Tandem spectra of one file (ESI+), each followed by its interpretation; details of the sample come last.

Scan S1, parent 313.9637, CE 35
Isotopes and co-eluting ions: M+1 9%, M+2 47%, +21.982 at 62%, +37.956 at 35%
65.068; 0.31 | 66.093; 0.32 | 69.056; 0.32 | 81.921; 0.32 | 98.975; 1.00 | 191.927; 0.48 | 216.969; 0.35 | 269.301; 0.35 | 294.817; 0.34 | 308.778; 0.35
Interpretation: Likely inorganic or metal-containing ion. It comes off at 876 s.

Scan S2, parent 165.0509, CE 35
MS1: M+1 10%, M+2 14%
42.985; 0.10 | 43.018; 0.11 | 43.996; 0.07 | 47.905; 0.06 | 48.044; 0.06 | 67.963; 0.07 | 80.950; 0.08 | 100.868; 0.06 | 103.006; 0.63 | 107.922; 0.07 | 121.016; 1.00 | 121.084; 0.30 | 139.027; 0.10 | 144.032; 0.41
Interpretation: Likely magnesium adduct ion: MgC6H9N2O2+. A better scan would help confirm this. It comes off at 873 s.

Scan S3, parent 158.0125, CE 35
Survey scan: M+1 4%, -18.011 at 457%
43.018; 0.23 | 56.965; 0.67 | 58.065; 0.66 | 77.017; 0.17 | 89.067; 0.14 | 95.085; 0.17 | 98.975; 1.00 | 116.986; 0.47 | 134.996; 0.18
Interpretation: Likely inorganic or metal-containing ion. It comes off at 874 s.

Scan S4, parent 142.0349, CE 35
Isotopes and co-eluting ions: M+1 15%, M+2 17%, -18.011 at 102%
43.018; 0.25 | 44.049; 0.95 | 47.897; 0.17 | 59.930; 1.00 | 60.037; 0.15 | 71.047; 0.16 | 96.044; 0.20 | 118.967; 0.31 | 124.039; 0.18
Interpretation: Small ions: 96.044 C5H6NO+. No confident formula. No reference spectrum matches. It comes off at 872 s.

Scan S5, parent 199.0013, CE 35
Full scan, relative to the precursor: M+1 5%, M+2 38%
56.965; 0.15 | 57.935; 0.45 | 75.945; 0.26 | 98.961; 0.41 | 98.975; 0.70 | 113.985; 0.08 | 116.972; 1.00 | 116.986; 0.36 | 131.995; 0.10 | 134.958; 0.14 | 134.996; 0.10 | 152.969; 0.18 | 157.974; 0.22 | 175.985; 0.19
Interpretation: Likely inorganic or metal-containing ion. It comes off at 872 s.

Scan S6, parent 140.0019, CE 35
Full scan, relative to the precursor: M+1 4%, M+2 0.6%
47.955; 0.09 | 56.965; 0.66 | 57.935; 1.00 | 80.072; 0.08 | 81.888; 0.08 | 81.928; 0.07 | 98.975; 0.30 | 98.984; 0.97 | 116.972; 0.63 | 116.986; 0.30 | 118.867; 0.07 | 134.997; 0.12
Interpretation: Likely inorganic or metal-containing ion. It comes off at 872 s.

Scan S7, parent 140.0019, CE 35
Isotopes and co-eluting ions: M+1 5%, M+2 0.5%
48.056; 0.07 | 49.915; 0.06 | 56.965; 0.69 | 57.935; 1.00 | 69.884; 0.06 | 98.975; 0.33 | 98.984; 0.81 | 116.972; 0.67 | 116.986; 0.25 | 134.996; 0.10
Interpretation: Likely inorganic or metal-containing ion. It comes off at 876 s.

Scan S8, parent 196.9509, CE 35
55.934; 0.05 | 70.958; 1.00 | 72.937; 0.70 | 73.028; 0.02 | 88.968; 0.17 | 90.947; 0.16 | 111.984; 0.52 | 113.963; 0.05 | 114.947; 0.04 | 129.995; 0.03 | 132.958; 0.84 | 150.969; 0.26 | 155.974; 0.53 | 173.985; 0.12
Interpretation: Likely inorganic or metal-containing ion. The spectrum may be mixed. It comes off at 873 s.

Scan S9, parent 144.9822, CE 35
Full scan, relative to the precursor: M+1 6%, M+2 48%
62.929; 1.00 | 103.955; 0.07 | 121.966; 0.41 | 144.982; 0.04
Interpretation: Likely inorganic or metal-containing ion. It comes off at 873 s.

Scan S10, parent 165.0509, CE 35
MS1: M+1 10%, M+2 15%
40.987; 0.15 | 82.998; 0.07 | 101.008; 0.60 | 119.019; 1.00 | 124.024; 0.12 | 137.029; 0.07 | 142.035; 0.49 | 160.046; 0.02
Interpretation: Likely magnesium adduct ion: MgC6H9N2O2+. It comes off at 872 s.

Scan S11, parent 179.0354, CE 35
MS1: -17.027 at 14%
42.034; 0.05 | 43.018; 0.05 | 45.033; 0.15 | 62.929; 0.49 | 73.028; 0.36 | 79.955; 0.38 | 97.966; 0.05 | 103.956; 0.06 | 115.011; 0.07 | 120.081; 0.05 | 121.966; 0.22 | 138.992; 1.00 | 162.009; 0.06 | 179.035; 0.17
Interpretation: Small ions: 73.028 C3H5O2+, 45.033 C2H5O+. No confident formula. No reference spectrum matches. It comes off at 872 s.

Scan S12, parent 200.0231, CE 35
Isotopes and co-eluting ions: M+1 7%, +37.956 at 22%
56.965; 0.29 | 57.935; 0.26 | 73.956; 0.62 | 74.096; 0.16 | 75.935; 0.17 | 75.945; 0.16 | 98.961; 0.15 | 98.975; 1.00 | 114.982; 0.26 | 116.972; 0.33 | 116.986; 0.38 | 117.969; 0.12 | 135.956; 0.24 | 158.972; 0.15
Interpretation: Likely inorganic or metal-containing ion. It comes off at 877 s.

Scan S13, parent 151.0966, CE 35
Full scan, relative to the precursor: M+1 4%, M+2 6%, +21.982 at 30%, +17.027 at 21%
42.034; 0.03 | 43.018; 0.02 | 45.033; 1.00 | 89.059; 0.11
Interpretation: Tentatively Triethylene glycol, OCCOCCOCCO (C6H14O4, [M+H]+). Class: Organooxygen compounds. It comes off at 877 s.
Chance of each structure for C6H14O4 [M+H]+: Triethylene glycol, OCCOCCOCCO, p=0.56; none of these, p=0.44
Peak formulas, by exact mass: m/z 89.059 C4H9O2+; m/z 45.033 C2H5O+

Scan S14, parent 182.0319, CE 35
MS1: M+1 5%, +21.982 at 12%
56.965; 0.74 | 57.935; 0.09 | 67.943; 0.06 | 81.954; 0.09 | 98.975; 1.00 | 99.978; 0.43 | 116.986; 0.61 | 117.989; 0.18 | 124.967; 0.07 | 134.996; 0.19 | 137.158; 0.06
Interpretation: Likely inorganic or metal-containing ion. It comes off at 876 s.

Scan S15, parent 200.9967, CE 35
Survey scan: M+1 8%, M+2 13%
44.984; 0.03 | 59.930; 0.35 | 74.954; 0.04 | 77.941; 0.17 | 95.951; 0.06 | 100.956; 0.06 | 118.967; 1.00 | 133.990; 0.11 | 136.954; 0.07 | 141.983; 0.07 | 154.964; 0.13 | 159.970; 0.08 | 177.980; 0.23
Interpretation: Likely inorganic or metal-containing ion. It comes off at 877 s.

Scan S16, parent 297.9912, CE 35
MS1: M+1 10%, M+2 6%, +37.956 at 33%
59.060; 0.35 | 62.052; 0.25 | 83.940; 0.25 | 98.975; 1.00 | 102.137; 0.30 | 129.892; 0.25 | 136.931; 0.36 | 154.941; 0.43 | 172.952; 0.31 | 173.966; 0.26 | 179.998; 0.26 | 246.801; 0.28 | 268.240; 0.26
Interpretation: Likely inorganic or metal-containing ion. It comes off at 875 s.

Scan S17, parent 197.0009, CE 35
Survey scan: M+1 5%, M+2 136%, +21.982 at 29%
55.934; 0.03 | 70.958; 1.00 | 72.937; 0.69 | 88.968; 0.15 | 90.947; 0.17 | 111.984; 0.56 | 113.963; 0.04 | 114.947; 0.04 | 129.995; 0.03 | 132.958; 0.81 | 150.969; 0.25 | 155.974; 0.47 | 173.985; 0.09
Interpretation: Likely inorganic or metal-containing ion. It comes off at 875 s.

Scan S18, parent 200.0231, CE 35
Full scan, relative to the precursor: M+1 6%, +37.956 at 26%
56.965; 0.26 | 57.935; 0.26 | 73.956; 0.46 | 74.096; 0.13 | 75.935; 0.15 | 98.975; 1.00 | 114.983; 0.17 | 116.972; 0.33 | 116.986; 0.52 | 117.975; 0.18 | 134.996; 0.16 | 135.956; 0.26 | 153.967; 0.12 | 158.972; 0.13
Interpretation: Likely inorganic or metal-containing ion. It comes off at 872 s.

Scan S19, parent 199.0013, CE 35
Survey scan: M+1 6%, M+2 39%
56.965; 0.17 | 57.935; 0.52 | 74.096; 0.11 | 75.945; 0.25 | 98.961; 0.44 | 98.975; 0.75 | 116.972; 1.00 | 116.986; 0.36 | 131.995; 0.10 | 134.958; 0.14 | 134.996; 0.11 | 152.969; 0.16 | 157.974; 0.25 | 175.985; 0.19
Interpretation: Likely inorganic or metal-containing ion. It comes off at 876 s.

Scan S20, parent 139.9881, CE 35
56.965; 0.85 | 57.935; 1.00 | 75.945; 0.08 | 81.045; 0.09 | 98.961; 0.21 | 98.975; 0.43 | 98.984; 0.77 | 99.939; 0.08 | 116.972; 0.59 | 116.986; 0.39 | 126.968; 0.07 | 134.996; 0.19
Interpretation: Likely inorganic or metal-containing ion. The spectrum may be mixed. It comes off at 874 s.

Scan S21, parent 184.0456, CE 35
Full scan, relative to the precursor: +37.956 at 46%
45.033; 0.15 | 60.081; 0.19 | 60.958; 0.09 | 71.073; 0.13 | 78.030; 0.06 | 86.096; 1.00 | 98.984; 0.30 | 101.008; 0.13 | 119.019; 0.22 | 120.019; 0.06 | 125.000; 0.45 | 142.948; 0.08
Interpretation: No confident formula. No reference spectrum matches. It comes off at 872 s.

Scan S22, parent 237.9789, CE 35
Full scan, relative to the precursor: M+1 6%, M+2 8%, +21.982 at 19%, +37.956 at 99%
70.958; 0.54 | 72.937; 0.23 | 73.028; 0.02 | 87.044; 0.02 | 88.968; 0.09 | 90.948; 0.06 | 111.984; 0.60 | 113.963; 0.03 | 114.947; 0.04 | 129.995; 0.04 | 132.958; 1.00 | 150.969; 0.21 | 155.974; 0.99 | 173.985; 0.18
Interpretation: Likely inorganic or metal-containing ion. It comes off at 874 s.

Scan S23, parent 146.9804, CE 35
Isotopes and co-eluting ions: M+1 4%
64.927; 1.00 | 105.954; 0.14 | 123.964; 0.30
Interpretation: Likely inorganic or metal-containing ion. It comes off at 873 s.

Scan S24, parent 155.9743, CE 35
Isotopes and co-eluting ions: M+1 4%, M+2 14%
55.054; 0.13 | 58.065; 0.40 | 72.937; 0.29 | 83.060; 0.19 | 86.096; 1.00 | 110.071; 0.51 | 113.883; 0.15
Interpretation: No confident formula. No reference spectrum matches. It comes off at 875 s.

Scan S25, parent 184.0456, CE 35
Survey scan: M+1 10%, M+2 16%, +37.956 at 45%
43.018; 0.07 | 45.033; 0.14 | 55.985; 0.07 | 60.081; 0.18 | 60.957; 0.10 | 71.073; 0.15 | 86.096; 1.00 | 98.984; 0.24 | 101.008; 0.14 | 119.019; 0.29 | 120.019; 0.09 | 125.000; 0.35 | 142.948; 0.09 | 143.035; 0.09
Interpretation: No confident formula. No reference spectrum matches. It comes off at 877 s.

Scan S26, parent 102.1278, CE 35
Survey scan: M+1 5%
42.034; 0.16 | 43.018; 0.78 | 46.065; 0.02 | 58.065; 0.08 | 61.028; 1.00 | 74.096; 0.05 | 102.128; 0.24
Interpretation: Ion formula C6H16N+; adduct and structure open. Some main peaks are unassigned, so the spectrum may be mixed. It comes off at 876 s.

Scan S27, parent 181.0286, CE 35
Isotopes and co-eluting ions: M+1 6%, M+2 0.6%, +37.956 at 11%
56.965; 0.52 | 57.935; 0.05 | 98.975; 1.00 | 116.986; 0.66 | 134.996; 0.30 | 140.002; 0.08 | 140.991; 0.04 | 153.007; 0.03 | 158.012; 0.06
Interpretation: Likely inorganic or metal-containing ion. It comes off at 874 s.

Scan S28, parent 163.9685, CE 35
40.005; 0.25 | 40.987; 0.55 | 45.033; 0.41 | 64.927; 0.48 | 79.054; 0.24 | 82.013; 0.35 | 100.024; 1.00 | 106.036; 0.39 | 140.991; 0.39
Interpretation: No confident formula. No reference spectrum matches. It comes off at 874 s.

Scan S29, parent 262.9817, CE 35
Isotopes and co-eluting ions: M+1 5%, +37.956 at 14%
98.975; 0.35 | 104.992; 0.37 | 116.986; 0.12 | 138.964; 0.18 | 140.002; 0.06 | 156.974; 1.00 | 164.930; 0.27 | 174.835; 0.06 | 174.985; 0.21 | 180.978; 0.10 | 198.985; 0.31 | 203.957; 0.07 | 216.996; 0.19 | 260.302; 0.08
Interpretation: Likely inorganic or metal-containing ion. It comes off at 874 s.

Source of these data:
Organism: Homo sapiens
MS platform: Thermo Orbitrap Fusion Lumos Tribrid
Sample: method: HILIC positive mode; treatment: untreated control; health: leukemia, short-term responder to CD19 CAR T therapy; material: CAR-T cells; outcome: Short term responders
Study: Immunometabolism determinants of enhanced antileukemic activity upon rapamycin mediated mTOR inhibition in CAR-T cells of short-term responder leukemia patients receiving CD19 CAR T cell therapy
